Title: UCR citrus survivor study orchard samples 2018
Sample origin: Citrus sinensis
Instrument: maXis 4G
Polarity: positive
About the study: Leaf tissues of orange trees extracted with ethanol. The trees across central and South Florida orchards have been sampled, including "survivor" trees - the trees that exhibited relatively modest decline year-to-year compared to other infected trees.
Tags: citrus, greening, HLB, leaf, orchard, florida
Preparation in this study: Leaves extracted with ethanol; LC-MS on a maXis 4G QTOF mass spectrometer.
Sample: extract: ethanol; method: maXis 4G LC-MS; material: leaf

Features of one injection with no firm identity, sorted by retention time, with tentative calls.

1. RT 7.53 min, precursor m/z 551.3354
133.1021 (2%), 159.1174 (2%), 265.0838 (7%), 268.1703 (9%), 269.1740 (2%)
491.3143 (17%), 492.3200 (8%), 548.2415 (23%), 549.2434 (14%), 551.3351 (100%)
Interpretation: Likely formula C32H48O6 ([M+Na]+, ion C32H48NaO6+).

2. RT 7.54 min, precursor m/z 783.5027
161.1323 (4%) C12H17+, 343.2245 (17%) C20H32NaO3+, 344.2277 (4%), 403.2467 (100%), 404.2500 (22%)
405.2531 (3%)
Interpretation: Tentative composition C44H72NaO10+. Class: Prenol lipids.

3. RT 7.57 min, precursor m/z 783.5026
161.1320 (3%), 343.2245 (16%) C20H32NaO3+, 403.2462 (100%), 404.2497 (24%), 405.2527 (4%)
Interpretation: Tentative composition C44H72NaO10+. Class: Prenol lipids.

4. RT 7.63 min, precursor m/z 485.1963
131.0493 (21%) C9H7O+, 189.0551 (86%) C11H9O3+, 203.0721 (10%), 229.0875 (14%), 242.1179 (59%)
283.1344 (25%), 309.1496 (14%) C20H21O3+, 377.1029 (100%) C22H17O6+, 378.1064 (20%), 485.1982 (61%) C30H29O6+ (precursor)
Interpretation: Likely formula C30H28O6 ([M+H]+, ion C30H29O6+). This scan alone may not settle the call.
Candidates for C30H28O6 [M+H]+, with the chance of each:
- Thamnosin, COc1cc2oc(=O)ccc2cc1C=CC1(C)CCC(C)=CC1c1cc2ccc(=O)oc2cc1OC: 10%
- something else: 90%

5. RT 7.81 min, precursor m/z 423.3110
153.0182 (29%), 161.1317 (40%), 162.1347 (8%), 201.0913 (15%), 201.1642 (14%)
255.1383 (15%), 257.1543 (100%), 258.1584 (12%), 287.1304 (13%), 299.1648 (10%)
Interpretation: Tentative composition C25H43O5+. This scan alone may not settle the call. Some main peaks are unassigned, so the spectrum may be mixed.

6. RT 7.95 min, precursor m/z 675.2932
125.0577 (10%) C5H10NaO2+, 163.1483 (5%) C12H19+, 243.1721 (13%) C15H24NaO+, 244.1773 (5%), 270.0746 (19%) C12H14O7+•
345.2411 (26%), 346.2435 (20%), 349.1417 (100%), 350.1448 (44%), 351.1489 (10%)
Interpretation: Tentative composition C40H44NaO8+.

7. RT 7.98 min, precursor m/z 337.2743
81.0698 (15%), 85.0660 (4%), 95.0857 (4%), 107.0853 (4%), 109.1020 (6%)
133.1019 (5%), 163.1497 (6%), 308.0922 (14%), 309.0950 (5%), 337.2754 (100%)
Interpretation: Composition C21H37O3+; not identified further.

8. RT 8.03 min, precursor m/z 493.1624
229.0847 (1%), 251.0692 (5%) C16H11O3+, 252.0706 (1%), 265.0840 (26%) C15H14NaO3+, 266.0873 (4%)
267.0915 (1%), 269.0789 (1%), 493.1628 (100%) C29H26NaO6+ (precursor)
Interpretation: Likely formula C29H26O6 ([M+Na]+, ion C29H26NaO6+). Class: Coumarins and derivatives.

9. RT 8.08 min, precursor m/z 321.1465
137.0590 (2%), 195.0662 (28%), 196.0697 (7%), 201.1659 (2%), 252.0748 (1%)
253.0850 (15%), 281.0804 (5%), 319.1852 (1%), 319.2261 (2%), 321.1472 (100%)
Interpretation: Tentative composition C19H22NaO3+.

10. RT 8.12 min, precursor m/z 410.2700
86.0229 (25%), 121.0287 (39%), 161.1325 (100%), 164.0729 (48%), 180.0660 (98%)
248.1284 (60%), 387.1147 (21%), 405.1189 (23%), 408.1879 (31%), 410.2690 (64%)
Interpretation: Small ions: 161.1325 C12H17+, 86.0229 C3H4NO2+.

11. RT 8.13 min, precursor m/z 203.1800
95.0860 (15%) C7H11+, 105.0687 (16%), 107.0858 (10%) C8H11+ loss of C7H12, 109.1013 (17%) C8H13+ loss of C7H10, 119.0857 (21%) C9H11+ loss of C6H12
121.1006 (21%) C9H13+ loss of C6H10, 133.1011 (15%) C10H13+ loss of C5H10, 135.1180 (10%), 147.1186 (23%), 203.1795 (100%) C15H23+ (precursor)
Interpretation: Composition C15H23+; not identified further.

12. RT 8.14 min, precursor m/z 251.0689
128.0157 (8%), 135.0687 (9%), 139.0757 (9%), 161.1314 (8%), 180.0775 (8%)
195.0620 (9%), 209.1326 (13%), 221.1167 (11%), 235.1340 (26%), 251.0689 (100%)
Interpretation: Tentative composition C14H12NaO3+. Another ion of the same compound would help confirm this.

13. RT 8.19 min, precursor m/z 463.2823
81.0690 (9%) C6H9+, 98.9839 (17%) H4O4P+, 127.0158 (11%) C2H8O4P+, 155.0102 (31%) C3H8O5P+, 183.0421 (100%) C5H12O5P+
201.0525 (16%) C5H14O6P+, 245.0809 (8%), 263.2367 (10%) C18H31O+, 337.2747 (67%) C21H37O3+, 338.2796 (18%)
Interpretation: [M+H]+ of C23H43O7P; a weak lead is CCCCCC=CCC=CCCCCCCCC(=O)OCC(O)COP(=O)(O)OCC or something close to it. Class: Glycerophospholipids.
Candidates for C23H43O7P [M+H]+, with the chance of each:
- CCCCCC=CCC=CCCCCCCCC(=O)OCC(O)COP(=O)(O)OCC: 41%
- CCCCCC=CCC=CCCCCCCCC(=O)OC(CO)COP(=O)(O)OCC (in silico): 5%
- something else: 54%

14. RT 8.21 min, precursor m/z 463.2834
93.0698 (6%) C7H9+, 98.9841 (16%) H4O4P+, 127.0151 (15%) C2H8O4P+, 155.0099 (25%) C3H8O5P+, 183.0421 (97%) C5H12O5P+
201.0528 (12%) C5H14O6P+, 263.2400 (7%), 337.2746 (100%) C21H37O3+, 338.2771 (18%), 445.2709 (8%) C23H42O6P+ loss of H2O
Interpretation: [M+H]+ of C23H43O7P; a weak lead is CCCCCC=CCC=CCCCCCCCC(=O)OCC(O)COP(=O)(O)OCC or something close to it. Class: Glycerophospholipids.
Candidates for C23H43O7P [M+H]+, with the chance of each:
- CCCCCC=CCC=CCCCCCCCC(=O)OCC(O)COP(=O)(O)OCC: 41%
- CCCCCC=CCC=CCCCCCCCC(=O)OC(CO)COP(=O)(O)OCC (in silico): 5%
- something else: 54%

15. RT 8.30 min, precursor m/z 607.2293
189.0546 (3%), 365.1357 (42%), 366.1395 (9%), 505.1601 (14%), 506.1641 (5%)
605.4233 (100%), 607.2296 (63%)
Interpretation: Tentative composition C35H36NaO8+.

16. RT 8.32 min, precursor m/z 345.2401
81.0308 (33%) C3H6NaO+, 107.0847 (6%) C8H11+, 125.0593 (32%) C7H9O2+, 163.1504 (7%), 243.1731 (35%) C17H23O+
244.1753 (5%), 245.0783 (5%), 261.1847 (7%) C17H25O2+ loss of C3H9NaO, 343.2260 (39%), 345.2411 (100%) C20H34NaO3+ (precursor)
Interpretation: Tentative composition C20H34NaO3+. This scan alone may not settle the call.

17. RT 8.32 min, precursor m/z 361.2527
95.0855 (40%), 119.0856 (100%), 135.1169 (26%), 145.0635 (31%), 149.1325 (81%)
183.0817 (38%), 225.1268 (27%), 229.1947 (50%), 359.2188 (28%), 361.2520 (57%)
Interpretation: Ranked ion formulas (unconfirmed): C26H33O+, score 0.59. Under C26H33O+: fragment formulas: 229.1947 C17H25+, 225.1268 C16H17O+, 149.1325 C11H17+, 135.1169 C10H15+, 119.0856 C9H11+, 95.0855 C7H11+.

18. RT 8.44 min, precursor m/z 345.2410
81.0318 (10%) C3H6NaO+, 95.0856 (2%) C7H11+, 125.0579 (10%) C5H10NaO2+, 147.1168 (1%) C11H15+, 163.1454 (2%)
243.1738 (16%) C17H23O+, 244.1779 (3%), 327.2351 (5%), 343.2245 (23%), 345.2418 (100%) C20H34NaO3+ (precursor)
Interpretation: Composition C20H34NaO3+; not identified further.
Candidates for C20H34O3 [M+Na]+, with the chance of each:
- CC(C)CC(=O)OC1CC(C)(C)C2CCC3(C)CC12CCC3O: 6%
- CC(C)CC(=O)OC1CC2(C)OC(C)(C)C1CC1C(C)CCC12: 6%
- CC1=CCC2(C)CCC(O)(C(C)C)C2C(OC(=O)CC(C)C)C1: 4%
- something else: 84%

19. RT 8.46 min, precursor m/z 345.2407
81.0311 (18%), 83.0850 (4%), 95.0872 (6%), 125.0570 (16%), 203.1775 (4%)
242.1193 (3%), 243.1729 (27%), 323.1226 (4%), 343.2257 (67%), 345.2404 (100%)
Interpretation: Composition C20H34NaO3+; not identified further.

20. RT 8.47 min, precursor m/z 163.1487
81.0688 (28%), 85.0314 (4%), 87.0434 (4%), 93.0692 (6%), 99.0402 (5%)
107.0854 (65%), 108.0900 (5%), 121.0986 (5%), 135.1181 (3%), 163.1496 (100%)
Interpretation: Mass differences fit C4H8 to 107.0854. Small ions: 107.0854 C8H11+, 93.0692 C7H9+.

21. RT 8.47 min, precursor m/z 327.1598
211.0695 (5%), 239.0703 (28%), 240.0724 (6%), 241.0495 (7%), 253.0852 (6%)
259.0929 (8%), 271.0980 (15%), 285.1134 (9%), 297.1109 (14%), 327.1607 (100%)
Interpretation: Composition C20H23O4+; not identified further. This scan alone may not settle the call.

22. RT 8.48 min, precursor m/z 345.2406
81.0309 (20%) C3H6NaO+, 81.0699 (3%) C6H9+, 105.0698 (3%) C8H9+, 125.0571 (8%) C5H10NaO2+, 189.0594 (2%)
242.1145 (2%), 243.1732 (20%) C17H23O+, 244.1745 (2%), 343.2247 (33%), 345.2416 (100%) C20H34NaO3+ (precursor)
Interpretation: Composition C20H34NaO3+; not identified further.
Candidates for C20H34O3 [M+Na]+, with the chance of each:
- CC(C)CC(=O)OC1CC(C)(C)C2CCC3(C)CC12CCC3O: 6%
- CC(C)CC(=O)OC1CC2(C)OC(C)(C)C1CC1C(C)CCC12: 6%
- CC1=CCC2(C)CCC(O)(C(C)C)C2C(OC(=O)CC(C)C)C1: 4%
- something else: 84%

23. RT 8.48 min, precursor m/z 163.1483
79.0567 (7%), 81.0702 (18%) C6H9+ loss of C6H10, 82.0730 (5%), 95.0865 (5%), 105.0669 (5%)
107.0857 (45%) C8H11+ loss of C4H8, 121.1014 (10%) C9H13+ loss of C3H6, 122.1040 (4%), 135.1158 (4%) C10H15+ loss of C2H4, 163.1484 (100%) C12H19+ (precursor)
Interpretation: Composition C12H19+; not identified further. This scan alone may not settle the call.

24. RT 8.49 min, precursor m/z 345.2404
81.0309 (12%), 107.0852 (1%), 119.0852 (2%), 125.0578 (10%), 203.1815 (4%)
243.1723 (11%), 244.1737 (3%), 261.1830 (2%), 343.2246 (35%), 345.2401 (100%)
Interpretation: Likely formula C20H34O3 ([M+Na]+, ion C20H34NaO3+).

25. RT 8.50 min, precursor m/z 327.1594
213.0559 (9%), 239.0697 (25%) C15H11O3+ loss of C5H12O, 241.0514 (13%), 255.0672 (14%), 259.0998 (12%)
271.0974 (45%) C16H15O4+ loss of C4H8, 285.1123 (17%) C17H17O4+ loss of C3H6, 297.1151 (22%), 325.1288 (6%), 327.1601 (100%) C20H23O4+ (precursor)
Interpretation: Likely formula C20H22O4 ([M+H]+, ion C20H23O4+). This scan alone may not settle the call.
Candidates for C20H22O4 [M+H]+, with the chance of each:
- CC=CCc1c(C=Cc2ccc(O)c(OC)c2)cc(O)cc1OC: 4%
- Dentatin, C=CC(C)(C)c1c2c(c(OC)c3ccc(=O)oc13)C=CC(C)(C)O2: 4%
- COc1cc(C=Cc2cc(O)c(CC=C(C)C)c(O)c2)ccc1O: 3%
- something else: 89%

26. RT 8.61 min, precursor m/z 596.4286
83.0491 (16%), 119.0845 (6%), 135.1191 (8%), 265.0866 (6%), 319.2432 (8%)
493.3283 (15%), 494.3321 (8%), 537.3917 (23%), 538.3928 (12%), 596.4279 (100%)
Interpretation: Small ions: 83.0491 C5H7O+.

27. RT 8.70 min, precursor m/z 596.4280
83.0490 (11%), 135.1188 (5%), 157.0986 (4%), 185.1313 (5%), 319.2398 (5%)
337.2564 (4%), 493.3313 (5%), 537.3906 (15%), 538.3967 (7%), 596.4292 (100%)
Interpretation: Small ions: 83.0490 C5H7O+.

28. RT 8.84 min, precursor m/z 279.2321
81.0701 (51%) C6H9+, 82.0743 (6%), 95.0851 (52%) C7H11+, 109.1013 (49%) C8H13+, 123.1165 (42%) C9H15+
135.1177 (8%) C10H15+, 137.1324 (12%) C10H17+, 173.1321 (7%), 209.1559 (7%), 279.2322 (100%) C18H31O2+ (precursor)
Interpretation: Probably FA 18:3, C18H30O2, as [M+H]+.

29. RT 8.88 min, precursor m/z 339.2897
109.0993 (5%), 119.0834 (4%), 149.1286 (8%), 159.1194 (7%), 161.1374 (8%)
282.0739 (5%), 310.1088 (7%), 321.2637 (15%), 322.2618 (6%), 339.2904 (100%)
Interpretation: Tentative composition C21H39O3+. This scan alone may not settle the call.

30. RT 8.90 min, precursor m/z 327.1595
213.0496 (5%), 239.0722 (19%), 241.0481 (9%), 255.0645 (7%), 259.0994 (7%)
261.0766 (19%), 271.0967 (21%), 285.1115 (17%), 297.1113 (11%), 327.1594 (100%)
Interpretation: Composition C20H23O4+; not identified further. This scan alone may not settle the call.
